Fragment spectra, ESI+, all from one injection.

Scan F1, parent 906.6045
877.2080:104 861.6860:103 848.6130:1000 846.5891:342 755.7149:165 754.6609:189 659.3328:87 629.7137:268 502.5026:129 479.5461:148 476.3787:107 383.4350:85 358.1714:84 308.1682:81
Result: Likely the lipid PI 38:3 (C47H85O13P, [M+NH4]+). Retention 18.8 min.

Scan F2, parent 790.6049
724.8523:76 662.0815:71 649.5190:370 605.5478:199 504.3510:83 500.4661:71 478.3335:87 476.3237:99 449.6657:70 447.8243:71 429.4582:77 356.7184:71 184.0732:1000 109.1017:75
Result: By mass alone: 109.1017 C8H13+. Retention 18.8 min.

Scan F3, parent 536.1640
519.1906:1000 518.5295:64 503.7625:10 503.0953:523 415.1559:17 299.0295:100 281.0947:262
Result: Likely siloxane background ion. This scan alone may not settle the call. Retention 19.0 min.

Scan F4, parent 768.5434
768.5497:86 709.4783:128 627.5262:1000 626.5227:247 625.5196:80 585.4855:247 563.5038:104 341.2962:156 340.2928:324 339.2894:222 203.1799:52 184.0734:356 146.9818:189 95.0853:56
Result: Best ion formula, uncertain: C43H77NO8P+. What was isolated is the M+2 isotope of that ion. Retention 19.5 min.

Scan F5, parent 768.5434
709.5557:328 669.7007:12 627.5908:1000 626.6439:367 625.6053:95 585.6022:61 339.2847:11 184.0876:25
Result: The ion is C43H77NO8P+. What was isolated is the M+2 isotope of that ion. Retention 19.5 min.

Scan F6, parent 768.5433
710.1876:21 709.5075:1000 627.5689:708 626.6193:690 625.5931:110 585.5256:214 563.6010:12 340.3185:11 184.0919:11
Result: Best ion formula, uncertain: C43H77NO8P+. What was isolated is the M+2 isotope of that ion. Retention 19.7 min.

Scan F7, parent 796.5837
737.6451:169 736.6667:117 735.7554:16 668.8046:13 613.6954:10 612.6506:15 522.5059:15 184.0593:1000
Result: Best ion formula, uncertain: C45H83NO8P+. Retention 19.7 min.

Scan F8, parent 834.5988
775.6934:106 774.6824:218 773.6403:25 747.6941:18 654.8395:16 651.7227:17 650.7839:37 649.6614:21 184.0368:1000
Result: Likely formula C48H84NO8P ([M+H]+, ion C48H85NO8P+). Class: Glycerophospholipids. Retention 19.8 min.
Fragment ions: 184.0368: C4H11NO5P+

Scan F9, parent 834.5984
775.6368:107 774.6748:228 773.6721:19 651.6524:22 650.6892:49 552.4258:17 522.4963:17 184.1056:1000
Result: The ion is C48H85NO8P+. This scan alone may not settle the call. Much of the strong signal is not assigned to this ion. Retention 19.9 min.

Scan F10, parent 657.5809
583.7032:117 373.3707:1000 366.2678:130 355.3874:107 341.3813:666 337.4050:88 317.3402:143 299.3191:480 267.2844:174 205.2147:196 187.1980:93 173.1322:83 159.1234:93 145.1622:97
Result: The ion is C43H77O4+. This scan alone may not settle the call. Much of the strong signal is not assigned to this ion. Retention 20.0 min.

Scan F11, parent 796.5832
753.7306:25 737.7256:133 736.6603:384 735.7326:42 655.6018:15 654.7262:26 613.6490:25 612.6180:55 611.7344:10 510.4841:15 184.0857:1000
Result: The ion is C45H83NO8P+. This scan alone may not settle the call. Retention 20.0 min.

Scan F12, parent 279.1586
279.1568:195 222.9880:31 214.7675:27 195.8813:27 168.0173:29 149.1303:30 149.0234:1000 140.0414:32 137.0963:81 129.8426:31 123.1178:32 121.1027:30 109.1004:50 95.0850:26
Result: Likely formula C16H22O4 ([M+H]+, ion C16H23O4+). Class: Benzene and substituted derivatives. This scan alone may not settle the call. Retention 20.1 min.
Fragment ions: 109.1004: C8H13+ (loss of C8H10O4) | 137.0963: C9H13O+ (loss of C7H10O3) | 149.0234: C8H5O3+ (loss of C8H18O) | 279.1568: C16H23O4+ (precursor)
Ranked candidates for C16H22O4 [M+H]+: Dibutyl phthalate, CCCCOC(=O)c1ccccc1C(=O)OCCCC (29%) | Diisobutyl phthalate, CC(C)COC(=O)c1ccccc1C(=O)OCC(C)C (4%) | Octyl hydrogen phthalate, CCCCCCCCOC(=O)c1ccccc1C(=O)O (4%) | other (63%)

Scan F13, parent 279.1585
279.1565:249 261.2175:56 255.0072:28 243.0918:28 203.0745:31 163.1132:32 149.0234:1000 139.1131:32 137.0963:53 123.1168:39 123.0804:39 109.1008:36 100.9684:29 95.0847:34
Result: [M+H]+ of C16H22O4; a weak lead is Dibutyl phthalate, CCCCOC(=O)c1ccccc1C(=O)OCCCC or something close to it. Class: Benzene and substituted derivatives. Retention 20.2 min.
Fragment ions: 137.0963: C9H13O+ (loss of C7H10O3) | 149.0234: C8H5O3+ (loss of C8H18O) | 279.1565: C16H23O4+ (precursor)
Ranked candidates for C16H22O4 [M+H]+: Dibutyl phthalate, CCCCOC(=O)c1ccccc1C(=O)OCCCC (50%) | Diisobutyl phthalate, CC(C)COC(=O)c1ccccc1C(=O)OCC(C)C (7%) | MEHP, CCCCC(CC)COC(=O)c1ccccc1C(=O)O (5%) | other (38%)

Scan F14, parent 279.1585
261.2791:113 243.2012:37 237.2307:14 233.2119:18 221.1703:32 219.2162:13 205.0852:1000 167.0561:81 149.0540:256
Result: Likely formula C16H22O4 ([M+H]+, ion C16H23O4+). Retention 20.2 min.
Fragment ions: 205.0852: C12H13O3+ (loss of C4H10O)
Ranked candidates for C16H22O4 [M+H]+: Dibutyl phthalate, CCCCOC(=O)c1ccccc1C(=O)OCCCC (28%) | other (72%)

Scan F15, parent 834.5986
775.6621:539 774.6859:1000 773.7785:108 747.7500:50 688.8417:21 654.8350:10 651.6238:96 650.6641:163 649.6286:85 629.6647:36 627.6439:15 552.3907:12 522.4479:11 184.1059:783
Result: Best ion formula, uncertain: C48H85NO8P+. Much of the strong signal is not assigned to this ion. Retention 20.3 min.

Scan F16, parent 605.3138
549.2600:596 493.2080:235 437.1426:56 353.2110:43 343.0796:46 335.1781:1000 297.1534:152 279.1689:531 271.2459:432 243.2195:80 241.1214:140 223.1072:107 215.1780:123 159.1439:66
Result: The ion is C33H51O6P2+. This scan alone may not settle the call. Much of the strong signal is not assigned to this ion. Retention 20.5 min.

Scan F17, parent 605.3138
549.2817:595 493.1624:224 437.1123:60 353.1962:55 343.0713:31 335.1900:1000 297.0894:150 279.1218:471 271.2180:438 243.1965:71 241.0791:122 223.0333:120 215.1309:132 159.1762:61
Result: The ion is C33H51O6P2+. This scan alone may not settle the call. Retention 20.6 min.

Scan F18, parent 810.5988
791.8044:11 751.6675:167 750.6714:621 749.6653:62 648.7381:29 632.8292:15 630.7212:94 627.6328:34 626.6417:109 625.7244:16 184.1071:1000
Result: Best ion formula, uncertain: C46H85NO8P+. This scan alone may not settle the call. Much of the strong signal is not assigned to this ion. Retention 21.1 min.

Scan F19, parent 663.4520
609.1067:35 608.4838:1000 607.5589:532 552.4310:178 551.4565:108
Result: The ion is C42H64O4P+. This scan alone may not settle the call. Retention 21.3 min.

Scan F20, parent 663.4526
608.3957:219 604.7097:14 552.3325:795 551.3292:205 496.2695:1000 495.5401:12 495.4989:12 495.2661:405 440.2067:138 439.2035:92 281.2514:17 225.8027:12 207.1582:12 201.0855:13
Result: The ion is C42H64O4P+. This scan alone may not settle the call. Retention 21.5 min.

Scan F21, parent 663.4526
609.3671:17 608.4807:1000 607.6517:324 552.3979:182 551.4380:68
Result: Best ion formula, uncertain: C42H64O4P+. This scan alone may not settle the call. Retention 21.5 min.

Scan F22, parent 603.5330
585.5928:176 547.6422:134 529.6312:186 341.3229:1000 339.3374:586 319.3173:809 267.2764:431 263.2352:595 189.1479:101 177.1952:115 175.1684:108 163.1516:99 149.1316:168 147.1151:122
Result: Best ion formula, uncertain: C39H71O4+. Retention 21.5 min.

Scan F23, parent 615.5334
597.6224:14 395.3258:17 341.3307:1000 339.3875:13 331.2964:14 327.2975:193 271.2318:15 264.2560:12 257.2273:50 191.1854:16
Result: Best ion formula, uncertain: C40H71O4+. This scan alone may not settle the call. Much of the strong signal is not assigned to this ion. Retention 21.6 min.

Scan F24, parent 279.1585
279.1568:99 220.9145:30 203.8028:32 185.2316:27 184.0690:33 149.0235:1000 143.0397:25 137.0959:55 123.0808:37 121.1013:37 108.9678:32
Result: [M+H]+ of C16H22O4; a weak lead is Dibutyl phthalate, CCCCOC(=O)c1ccccc1C(=O)OCCCC or something close to it. Class: Benzene and substituted derivatives. Retention 21.6 min.
Fragment ions: 137.0959: C9H13O+ (loss of C7H10O3) | 149.0235: C8H5O3+ (loss of C8H18O) | 279.1568: C16H23O4+ (precursor)
Ranked candidates for C16H22O4 [M+H]+: Dibutyl phthalate, CCCCOC(=O)c1ccccc1C(=O)OCCCC (50%) | Diisobutyl phthalate, CC(C)COC(=O)c1ccccc1C(=O)OCC(C)C (7%) | MEHP, CCCCC(CC)COC(=O)c1ccccc1C(=O)O (5%) | other (38%)

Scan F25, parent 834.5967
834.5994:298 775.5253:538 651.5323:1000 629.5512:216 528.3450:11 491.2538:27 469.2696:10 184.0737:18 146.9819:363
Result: Best ion formula, uncertain: C46H86NNaO8P+. Class: Glycerophospholipids. Retention 21.7 min.
Fragment ions: 146.9819: C2H5NaO4P+ | 629.5512: C41H73O4+ | 775.5253: C43H77NaO8P+ (loss of C3H9N) | 834.5994: C46H86NNaO8P+ (precursor)

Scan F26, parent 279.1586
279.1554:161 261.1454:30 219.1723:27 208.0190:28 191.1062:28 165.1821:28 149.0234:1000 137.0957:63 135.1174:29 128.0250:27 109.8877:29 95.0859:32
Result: [M+H]+ of C16H22O4; a weak lead is Dibutyl phthalate, CCCCOC(=O)c1ccccc1C(=O)OCCCC or something close to it. Class: Benzene and substituted derivatives. Retention 21.8 min.
Fragment ions: 137.0957: C9H13O+ (loss of C7H10O3) | 149.0234: C8H5O3+ (loss of C8H18O)
Ranked candidates for C16H22O4 [M+H]+: Dibutyl phthalate, CCCCOC(=O)c1ccccc1C(=O)OCCCC (51%) | Diisobutyl phthalate, CC(C)COC(=O)c1ccccc1C(=O)OCC(C)C (7%) | MEHP, CCCCC(CC)COC(=O)c1ccccc1C(=O)O (5%) | other (37%)

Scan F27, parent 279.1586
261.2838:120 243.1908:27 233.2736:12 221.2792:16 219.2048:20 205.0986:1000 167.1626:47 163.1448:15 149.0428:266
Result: The ion is C16H23O4+. This scan alone may not settle the call. Much of the strong signal is not assigned to this ion. Retention 21.8 min.

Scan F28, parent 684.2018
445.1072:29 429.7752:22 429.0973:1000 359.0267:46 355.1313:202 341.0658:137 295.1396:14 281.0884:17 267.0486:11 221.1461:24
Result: Likely siloxane background ion. This scan alone may not settle the call. Retention 21.8 min.

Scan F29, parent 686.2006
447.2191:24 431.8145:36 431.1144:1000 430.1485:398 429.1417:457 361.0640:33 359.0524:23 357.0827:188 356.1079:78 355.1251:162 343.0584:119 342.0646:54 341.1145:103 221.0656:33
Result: Likely siloxane background ion. This scan alone may not settle the call. Retention 21.9 min.

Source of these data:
Species: Homo sapiens
MS platform: LTQ Orbitrap Velos
Extract: chloroform/methanol lipid phase (MPLEx)
Material: hepatocarcinoma cell line cells
Treatment: Ebola virus infection
Time: 72 h
Method: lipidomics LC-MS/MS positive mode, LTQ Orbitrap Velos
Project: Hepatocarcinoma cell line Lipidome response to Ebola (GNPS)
